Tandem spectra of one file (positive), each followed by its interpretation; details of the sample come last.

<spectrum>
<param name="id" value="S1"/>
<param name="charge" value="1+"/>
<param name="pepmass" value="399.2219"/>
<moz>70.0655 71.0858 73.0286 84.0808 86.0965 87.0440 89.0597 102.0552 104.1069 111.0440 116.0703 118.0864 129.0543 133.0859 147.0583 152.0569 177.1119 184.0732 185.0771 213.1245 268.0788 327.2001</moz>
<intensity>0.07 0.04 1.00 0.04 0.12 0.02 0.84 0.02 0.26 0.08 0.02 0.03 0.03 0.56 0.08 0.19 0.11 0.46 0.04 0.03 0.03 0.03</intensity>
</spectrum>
By mass alone: 104.1069 C5H14NO+, 89.0597 C4H9O2+, 86.0965 C5H12N+, 73.0286 C3H5O2+, 70.0655 C4H8N+. Commonly read as 104.1069 (choline), 89.0597 (polyethylene glycol unit), though other structures fit. No formula scored well. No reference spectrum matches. Retention time: 33 s.

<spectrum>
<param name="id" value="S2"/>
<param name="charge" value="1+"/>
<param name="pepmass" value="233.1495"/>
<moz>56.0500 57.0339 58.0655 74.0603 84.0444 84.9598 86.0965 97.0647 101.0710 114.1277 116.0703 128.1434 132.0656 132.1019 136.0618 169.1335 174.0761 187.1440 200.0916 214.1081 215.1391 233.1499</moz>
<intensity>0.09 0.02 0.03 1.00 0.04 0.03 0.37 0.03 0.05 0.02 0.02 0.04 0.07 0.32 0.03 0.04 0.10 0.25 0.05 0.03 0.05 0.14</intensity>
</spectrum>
Ion C10H21N2O4+, likely [M+H]+ of C10H20N2O4; structure open. Retention time: 33 s.
Assigned peaks: m/z 56.0500 C3H6N+; m/z 74.0603 C3H8NO+; m/z 86.0965 C5H12N+; m/z 101.0710 C4H9N2O+; m/z 132.0656 C5H10NO3+; m/z 132.1019 C6H14NO2+; m/z 174.0761 C7H12NO4+ (loss of C3H9N); m/z 187.1440 C9H19N2O2+ (loss of CH2O2); m/z 215.1391 C10H19N2O3+ (loss of H2O); m/z 233.1499 precursor
Candidates for C10H20N2O4 [M+H]+, with the chance of each: Threonylleucine, CC(C)CC(NC(=O)C(N)C(C)O)C(=O)O (0.30); Thr-Ile, CCC(C)C(NC(=O)C(N)C(C)O)C(=O)O (0.10); something else (0.60)

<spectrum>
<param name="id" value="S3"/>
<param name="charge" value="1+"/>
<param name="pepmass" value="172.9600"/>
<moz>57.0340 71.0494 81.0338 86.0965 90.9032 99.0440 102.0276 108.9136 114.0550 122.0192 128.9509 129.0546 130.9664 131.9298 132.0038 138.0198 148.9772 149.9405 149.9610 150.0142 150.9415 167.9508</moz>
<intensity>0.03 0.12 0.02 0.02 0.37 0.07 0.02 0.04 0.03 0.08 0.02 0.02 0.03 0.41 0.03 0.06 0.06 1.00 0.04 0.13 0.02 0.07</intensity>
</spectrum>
Likely inorganic or metal-containing ion. Retention time: 33 s.

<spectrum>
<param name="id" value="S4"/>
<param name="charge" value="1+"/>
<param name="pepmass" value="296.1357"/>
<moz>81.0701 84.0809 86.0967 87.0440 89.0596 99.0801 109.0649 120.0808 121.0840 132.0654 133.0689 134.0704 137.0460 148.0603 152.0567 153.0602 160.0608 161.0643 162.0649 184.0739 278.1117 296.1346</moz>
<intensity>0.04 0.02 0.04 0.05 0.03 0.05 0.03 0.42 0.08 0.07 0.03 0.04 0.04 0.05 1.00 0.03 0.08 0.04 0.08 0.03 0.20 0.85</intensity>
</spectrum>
Ion C12H18N5O4+, likely [M+H]+ of C12H17N5O4; structure open. Retention time: 33 s.
Assigned peaks: m/z 86.0967 C5H12N+; m/z 87.0440 C4H7O2+; m/z 99.0801 C6H11O+; m/z 120.0808 C8H10N+; m/z 132.0654 C5H10NO3+; m/z 137.0460 C5H5N4O+; m/z 148.0603 C5H10NO4+; m/z 152.0567 C5H6N5O+; m/z 296.1346 precursor
Candidates for C12H17N5O4 [M+H]+, with the chance of each: CC1(C)C(O)C(CO)OC1n1cnc2c(=O)[nH]c(N)nc21 (0.20); CC1C(n2cnc3c(=O)[nH]c(N)nc32)OC(C)(CO)C1O (0.10); CC1(O)C(O)C(CO)CC1n1cnc2c(=O)[nH]c(N)nc21 (0.09); CC1(CO)CC(n2cnc3c(=O)[nH]c(N)nc32)OC1CO (0.07); CCC1C(CO)OC(n2cnc3c(=O)[nH]c(N)nc32)C1O (0.05); something else (0.49)

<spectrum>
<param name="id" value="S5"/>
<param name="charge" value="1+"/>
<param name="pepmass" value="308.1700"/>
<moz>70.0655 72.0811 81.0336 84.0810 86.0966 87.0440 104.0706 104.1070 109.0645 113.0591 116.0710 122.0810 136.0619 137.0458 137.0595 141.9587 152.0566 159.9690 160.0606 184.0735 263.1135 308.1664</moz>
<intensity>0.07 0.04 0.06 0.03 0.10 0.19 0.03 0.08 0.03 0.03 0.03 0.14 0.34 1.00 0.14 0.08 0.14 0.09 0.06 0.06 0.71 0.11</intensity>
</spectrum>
Tentative composition C13H26NO7+. A better scan would help confirm this. Retention time: 34 s.

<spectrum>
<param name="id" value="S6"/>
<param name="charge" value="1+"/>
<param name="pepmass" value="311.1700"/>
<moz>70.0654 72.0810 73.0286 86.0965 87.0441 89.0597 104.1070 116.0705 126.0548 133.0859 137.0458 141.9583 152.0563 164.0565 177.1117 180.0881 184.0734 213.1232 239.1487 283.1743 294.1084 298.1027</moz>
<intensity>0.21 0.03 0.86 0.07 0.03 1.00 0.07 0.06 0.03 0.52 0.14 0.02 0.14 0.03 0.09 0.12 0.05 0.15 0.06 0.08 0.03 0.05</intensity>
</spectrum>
By mass alone: 116.0705 C5H10NO2+, 104.1070 C5H14NO+, 89.0597 C4H9O2+, 86.0965 C5H12N+, 73.0286 C3H5O2+, 70.0654 C4H8N+. Commonly read as 89.0597 (polyethylene glycol unit), 70.0654 (proline immonium), though other structures fit. No formula scored well. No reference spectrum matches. Retention time: 35 s.

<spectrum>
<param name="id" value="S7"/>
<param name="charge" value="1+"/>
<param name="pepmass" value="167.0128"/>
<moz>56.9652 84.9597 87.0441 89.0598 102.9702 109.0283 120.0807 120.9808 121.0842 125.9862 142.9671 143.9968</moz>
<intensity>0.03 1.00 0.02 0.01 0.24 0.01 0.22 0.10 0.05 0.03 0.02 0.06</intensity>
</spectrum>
Probably not a sample metabolite as such: calcium adduct ion, CaC5H7N2O2+. Retention time: 35 s.

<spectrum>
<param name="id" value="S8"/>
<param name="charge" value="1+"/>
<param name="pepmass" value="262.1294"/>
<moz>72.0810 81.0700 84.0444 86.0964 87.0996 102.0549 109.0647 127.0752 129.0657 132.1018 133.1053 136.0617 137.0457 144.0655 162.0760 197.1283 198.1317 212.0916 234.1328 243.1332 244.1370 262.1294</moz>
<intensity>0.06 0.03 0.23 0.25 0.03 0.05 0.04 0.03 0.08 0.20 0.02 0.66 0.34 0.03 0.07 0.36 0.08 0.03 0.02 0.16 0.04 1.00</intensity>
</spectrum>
Tentative composition C12H24NOS2+. The call may need more than this one scan. Retention time: 35 s.

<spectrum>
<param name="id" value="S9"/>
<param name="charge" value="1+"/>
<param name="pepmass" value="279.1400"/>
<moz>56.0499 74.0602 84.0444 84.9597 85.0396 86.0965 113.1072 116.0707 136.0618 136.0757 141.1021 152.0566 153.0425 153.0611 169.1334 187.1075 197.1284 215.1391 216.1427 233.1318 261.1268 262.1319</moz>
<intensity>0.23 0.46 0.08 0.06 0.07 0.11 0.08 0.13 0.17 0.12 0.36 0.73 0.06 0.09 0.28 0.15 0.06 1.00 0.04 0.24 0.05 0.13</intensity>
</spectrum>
By mass alone: 74.0602 C3H8NO+, 56.0499 C3H6N+. No formula scored well. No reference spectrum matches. Retention time: 36 s.

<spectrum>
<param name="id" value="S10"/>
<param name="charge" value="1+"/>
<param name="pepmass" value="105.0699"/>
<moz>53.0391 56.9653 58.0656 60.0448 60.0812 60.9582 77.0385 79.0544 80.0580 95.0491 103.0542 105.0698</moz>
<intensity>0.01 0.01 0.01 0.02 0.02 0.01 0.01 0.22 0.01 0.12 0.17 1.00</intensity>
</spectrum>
Composition C8H9+; not identified further. Retention time: 39 s.

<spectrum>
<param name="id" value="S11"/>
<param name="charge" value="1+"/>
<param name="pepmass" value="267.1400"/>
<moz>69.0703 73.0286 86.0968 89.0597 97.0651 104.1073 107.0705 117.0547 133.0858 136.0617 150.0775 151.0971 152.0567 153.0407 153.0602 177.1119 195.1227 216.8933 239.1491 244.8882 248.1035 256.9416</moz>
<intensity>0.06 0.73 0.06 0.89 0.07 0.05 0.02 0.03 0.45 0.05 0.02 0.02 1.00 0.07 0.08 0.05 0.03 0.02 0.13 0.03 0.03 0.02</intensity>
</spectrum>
By mass alone: 97.0651 C6H9O+, 89.0597 C4H9O2+, 73.0286 C3H5O2+, 69.0703 C5H9+. Commonly read as 89.0597 (polyethylene glycol unit), though other structures fit. No formula scored well. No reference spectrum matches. Retention time: 39 s.

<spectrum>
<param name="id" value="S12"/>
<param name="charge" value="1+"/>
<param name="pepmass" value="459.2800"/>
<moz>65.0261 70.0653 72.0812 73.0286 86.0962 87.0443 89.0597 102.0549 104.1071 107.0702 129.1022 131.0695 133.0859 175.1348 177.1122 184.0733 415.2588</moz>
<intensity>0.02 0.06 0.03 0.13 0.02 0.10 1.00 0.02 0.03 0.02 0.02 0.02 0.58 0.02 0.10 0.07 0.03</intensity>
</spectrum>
Tentatively decaethylene glycol, OCCOCCOCCOCCOCCOCCOCCOCCOCCOCCO (C20H42O11, [M+H]+). Likely class: Organooxygen compounds. Retention time: 39 s.
Assigned peaks: m/z 73.0286 C3H5O2+; m/z 87.0443 C4H7O2+; m/z 89.0597 C4H9O2+; m/z 133.0859 C6H13O3+; m/z 177.1122 C8H17O4+
Candidates for C20H42O11 [M+H]+, with the chance of each: decaethylene glycol, OCCOCCOCCOCCOCCOCCOCCOCCOCCOCCO (0.66); something else (0.34)

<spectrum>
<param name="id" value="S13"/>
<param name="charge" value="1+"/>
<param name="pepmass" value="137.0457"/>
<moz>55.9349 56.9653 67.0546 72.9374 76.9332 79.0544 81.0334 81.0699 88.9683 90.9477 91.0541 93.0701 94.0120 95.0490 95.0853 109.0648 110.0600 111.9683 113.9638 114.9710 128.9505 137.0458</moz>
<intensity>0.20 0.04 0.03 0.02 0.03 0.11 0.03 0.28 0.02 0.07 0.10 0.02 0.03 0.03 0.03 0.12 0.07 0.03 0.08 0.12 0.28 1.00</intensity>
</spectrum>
Composition C5H5N4O+; not identified further. A better scan would help confirm this. Retention time: 39 s.

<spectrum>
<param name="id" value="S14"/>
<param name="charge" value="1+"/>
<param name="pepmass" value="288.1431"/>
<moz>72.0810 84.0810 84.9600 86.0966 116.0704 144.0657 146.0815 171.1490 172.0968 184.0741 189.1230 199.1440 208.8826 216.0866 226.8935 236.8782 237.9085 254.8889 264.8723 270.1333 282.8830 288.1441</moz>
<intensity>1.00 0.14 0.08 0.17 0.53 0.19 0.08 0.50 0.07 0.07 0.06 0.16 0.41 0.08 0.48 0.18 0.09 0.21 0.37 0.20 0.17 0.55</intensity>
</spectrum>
Precursor loses H2O to 270.1333. By mass alone: 146.0815 C6H12NO3+, 144.0657 C6H10NO3+, 116.0704 C5H10NO2+, 86.0966 C5H12N+, 84.0810 C5H10N+, 72.0810 C4H10N+. No formula scored well. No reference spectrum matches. Retention time: 40 s.

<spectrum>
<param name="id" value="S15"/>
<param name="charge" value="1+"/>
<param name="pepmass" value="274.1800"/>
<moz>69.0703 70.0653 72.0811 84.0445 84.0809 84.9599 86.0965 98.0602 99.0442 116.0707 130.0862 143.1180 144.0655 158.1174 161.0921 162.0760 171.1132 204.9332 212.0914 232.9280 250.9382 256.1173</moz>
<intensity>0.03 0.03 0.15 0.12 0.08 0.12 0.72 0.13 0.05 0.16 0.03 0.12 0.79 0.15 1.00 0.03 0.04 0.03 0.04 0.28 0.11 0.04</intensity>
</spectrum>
Tentative composition C17H24NO2+. A better scan would help confirm this. Much of the strong signal is not assigned to this ion. Retention time: 41 s.

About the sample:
Source given for the study: environmental samples
Instrument: Q Exactive
Preparation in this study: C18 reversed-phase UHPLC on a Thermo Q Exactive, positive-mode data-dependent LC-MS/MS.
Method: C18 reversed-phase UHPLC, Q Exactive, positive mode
Title: EMP 500 Metabolomics
